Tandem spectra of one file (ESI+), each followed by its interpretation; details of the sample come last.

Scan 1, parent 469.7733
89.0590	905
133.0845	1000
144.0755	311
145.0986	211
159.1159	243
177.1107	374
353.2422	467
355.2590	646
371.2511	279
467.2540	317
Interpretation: Low-mass fragments fit 89.0590 C4H9O2+. Commonly read as 89.0590 (polyethylene glycol unit), though other structures fit. No confident formula. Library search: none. Observed at 3.8 min.

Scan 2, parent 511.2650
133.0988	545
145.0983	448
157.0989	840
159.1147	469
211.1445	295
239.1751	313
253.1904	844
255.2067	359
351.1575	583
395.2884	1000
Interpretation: Candidate ion formulas, none certain: C28H40NaO7+ 0.12. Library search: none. Observed at 4.5 min.

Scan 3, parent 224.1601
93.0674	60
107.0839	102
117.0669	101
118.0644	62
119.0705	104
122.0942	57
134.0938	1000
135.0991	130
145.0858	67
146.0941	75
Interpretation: Candidate ion formulas, none certain: C8H22N3O4+ 0.64. The first would be C8H21N3O4 as [M+H]+. Assuming C8H22N3O4+: assigned ions: 145.0858 C7H13O3+, 122.0942 C3H12N3O2+, 119.0705 C5H11O3+, 118.0644 C8H8N+, 117.0669 C4H9N2O2+, 93.0674 C2H9N2O2+. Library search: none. Observed at 4.6 min.

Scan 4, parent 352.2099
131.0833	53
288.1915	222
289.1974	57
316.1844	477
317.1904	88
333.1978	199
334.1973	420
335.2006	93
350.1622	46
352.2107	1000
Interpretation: Ion formula probably C19H30NO5+. This scan alone may not settle the call. Observed at 4.3 min.

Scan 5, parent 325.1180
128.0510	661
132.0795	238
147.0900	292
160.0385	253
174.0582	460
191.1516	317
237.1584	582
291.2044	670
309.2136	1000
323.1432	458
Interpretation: Likely formula C15H20N2O4S ([M+H]+, ion C15H21N2O4S+). This scan alone may not settle the call. Confidence 0.73. Observed at 3.1 min.
Peak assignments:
237.1584: C13H21N2O2+ (loss of C2O2S)
174.0582: C7H12NO2S+ (loss of C8H9NO2)
160.0385: C9H6NO2+ (loss of C6H15NO2S)
147.0900: C9H11N2+ (loss of C6H10O4S)
132.0795: C9H10N+ (loss of C6H11NO4S)
Possible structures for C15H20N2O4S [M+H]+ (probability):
12% CC1(C)SC(CNC(=O)C(O)c2ccccc2)NC1C(=O)O (in silico)
88% none of these

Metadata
Sample origin: Homo sapiens
Mass spectrometer: maXis
Preparation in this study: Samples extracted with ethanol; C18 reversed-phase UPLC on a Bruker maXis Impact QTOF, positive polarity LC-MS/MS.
Material: feces
Method: C18 RP-UPLC maXis Impact positive mode
Clinical group: healthy late preterm infant
Repository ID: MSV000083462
